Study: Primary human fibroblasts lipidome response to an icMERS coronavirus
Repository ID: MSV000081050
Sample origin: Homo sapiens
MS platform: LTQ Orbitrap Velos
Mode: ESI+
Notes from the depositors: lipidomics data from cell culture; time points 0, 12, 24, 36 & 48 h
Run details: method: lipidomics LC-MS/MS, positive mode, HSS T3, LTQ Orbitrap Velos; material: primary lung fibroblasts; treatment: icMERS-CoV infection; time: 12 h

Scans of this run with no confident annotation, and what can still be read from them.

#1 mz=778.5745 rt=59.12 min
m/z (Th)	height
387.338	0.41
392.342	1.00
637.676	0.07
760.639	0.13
Composition C45H81NO7P+; not identified further. Class: Glycerophospholipids. A better scan would help confirm this.

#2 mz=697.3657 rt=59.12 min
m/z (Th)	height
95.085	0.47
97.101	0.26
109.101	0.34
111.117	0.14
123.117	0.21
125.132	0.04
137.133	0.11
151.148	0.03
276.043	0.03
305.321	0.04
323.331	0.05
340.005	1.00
By mass alone: 137.133 C10H17+, 123.117 C9H15+, 111.117 C8H15+, 109.101 C8H13+, 97.101 C7H13+, 95.085 C7H11+. No confident formula. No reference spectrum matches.

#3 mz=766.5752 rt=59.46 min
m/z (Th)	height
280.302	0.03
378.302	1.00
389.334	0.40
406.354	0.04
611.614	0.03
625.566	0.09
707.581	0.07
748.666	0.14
Composition C44H81NO7P+; not identified further. A better scan would help confirm this.

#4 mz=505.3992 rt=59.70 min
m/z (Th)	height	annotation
95.085	0.80	C7H11+
97.101	0.52	C7H13+
109.101	0.96	C8H13+
111.116	0.55	C8H15+
117.840	0.28
123.117	1.00	C9H15+
137.133	0.97	C10H17+
178.060	0.26
180.784	0.23
266.284	0.65	C18H36N+
332.290	0.30
345.260	0.25
424.908	0.22
446.272	0.35
499.504	0.35
Tentative composition C30H53N2O4+. A better scan would help confirm this.

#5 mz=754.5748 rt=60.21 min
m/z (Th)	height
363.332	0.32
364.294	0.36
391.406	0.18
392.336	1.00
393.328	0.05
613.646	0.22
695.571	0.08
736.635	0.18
Tentative composition C43H81NO7P+. A better scan would help confirm this.

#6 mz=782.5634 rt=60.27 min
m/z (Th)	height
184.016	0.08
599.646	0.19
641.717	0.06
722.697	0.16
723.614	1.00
Tentative composition C42H82NNaO8P+. A better scan would help confirm this. Much of the strong signal is not assigned to this ion.

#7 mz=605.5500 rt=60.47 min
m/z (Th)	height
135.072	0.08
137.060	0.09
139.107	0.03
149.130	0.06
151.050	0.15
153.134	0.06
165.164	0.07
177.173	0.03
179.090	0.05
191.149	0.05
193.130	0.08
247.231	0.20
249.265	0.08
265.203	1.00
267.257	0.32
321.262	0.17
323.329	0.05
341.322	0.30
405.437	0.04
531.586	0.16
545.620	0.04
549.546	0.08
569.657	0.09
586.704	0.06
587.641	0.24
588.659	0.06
Tentative composition C39H73O4+. Much of the strong signal is not assigned to this ion.

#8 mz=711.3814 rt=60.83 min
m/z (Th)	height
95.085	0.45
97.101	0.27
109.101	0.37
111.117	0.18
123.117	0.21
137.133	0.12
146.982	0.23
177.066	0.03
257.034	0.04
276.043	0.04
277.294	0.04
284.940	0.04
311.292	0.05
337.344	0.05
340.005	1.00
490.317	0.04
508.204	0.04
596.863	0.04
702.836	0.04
By mass alone: 137.133 C10H17+, 123.117 C9H15+, 111.117 C8H15+, 109.101 C8H13+, 97.101 C7H13+, 95.085 C7H11+. No confident formula. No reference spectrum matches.

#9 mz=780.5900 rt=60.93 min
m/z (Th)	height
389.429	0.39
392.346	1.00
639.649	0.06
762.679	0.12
Tentative composition C45H83NO7P+. A better scan would help confirm this.

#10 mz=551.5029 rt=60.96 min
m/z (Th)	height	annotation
95.085	1.00	C7H11+
97.101	0.27	C7H13+
109.101	0.68	C8H13+
111.117	0.08	C8H15+
123.117	0.32	C9H15+
125.132	0.03
137.133	0.15	C10H17+
151.148	0.05	C11H19+
165.164	0.04	C12H21+
221.227	0.05	C16H29+
239.237	0.18	C16H31O+
383.141	0.04
439.203	0.07
495.266	0.07
551.504	0.35	precursor
Composition C35H67O4+; not identified further. Class: Glycerolipids.

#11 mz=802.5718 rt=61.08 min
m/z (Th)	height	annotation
93.070	0.05	C7H9+
95.085	0.06	C7H11+
97.065	0.04	C6H9O+
107.086	0.03
109.101	0.04
120.966	0.43
121.101	0.05	C9H13+
125.000	0.07
135.117	0.04
145.998	0.05	C2H6NNaO3P+
164.009	0.30	C2H8NNaO4P+
176.993	0.08	C3H7NaO5P+
184.074	1.00
185.077	0.17
186.078	0.06
307.300	0.19	C21H39O+
445.270	0.05
491.254	0.16	C25H41NaO6P+
661.553	0.08	C43H74NaO3+
679.564	0.04
759.529	0.04	C43H77NaO7P+
Tentative composition C45H82NNaO7P+. Class: Glycerophospholipids.

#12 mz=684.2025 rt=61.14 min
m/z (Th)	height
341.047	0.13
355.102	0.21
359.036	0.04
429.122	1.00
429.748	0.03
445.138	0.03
Reads as siloxane background ion. A better scan would help confirm this.

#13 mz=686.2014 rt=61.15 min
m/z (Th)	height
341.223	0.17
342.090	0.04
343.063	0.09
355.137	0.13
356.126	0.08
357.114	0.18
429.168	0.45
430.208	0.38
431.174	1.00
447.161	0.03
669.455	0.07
Reads as siloxane background ion. A better scan would help confirm this.

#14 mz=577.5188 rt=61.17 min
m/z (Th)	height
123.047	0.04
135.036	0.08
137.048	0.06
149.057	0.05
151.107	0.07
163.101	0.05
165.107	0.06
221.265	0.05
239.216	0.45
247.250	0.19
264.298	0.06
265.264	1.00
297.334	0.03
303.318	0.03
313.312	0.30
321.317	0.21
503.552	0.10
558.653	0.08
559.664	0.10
Composition C37H69O4+; not identified further. A better scan would help confirm this.

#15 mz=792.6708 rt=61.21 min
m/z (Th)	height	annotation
252.270	0.13	C17H34N+
264.269	1.00	C18H34N+
265.272	0.10
282.280	0.13	C18H36NO+
614.625	0.05	C42H80NO+
Likely the lipid HexCer 42:2;O2 (C48H91NO8, [M+H-H2O]+).

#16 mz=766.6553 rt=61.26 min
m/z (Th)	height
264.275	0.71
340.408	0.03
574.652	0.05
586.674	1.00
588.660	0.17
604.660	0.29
Tentative composition C46H88NO7+. Much of the strong signal is not assigned to this ion.

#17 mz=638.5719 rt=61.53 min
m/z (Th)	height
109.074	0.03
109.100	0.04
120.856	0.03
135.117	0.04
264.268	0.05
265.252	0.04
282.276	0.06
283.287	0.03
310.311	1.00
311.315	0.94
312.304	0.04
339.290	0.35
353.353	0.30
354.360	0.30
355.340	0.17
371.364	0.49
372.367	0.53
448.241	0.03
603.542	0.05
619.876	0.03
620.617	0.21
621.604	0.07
Tentative composition C39H76NO5+.

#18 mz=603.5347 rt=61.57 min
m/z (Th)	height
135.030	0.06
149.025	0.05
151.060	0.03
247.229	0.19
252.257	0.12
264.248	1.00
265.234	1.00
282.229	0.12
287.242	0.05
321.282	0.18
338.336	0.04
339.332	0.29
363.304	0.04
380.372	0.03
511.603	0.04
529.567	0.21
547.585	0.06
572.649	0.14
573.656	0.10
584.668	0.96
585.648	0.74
Tentative composition C39H71O4+. Much of the strong signal is not assigned to this ion.

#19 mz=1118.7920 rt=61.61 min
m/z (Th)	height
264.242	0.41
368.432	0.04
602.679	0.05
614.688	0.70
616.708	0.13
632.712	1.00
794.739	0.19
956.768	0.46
Composition C60H112NO17+; not identified further. A better scan would help confirm this.
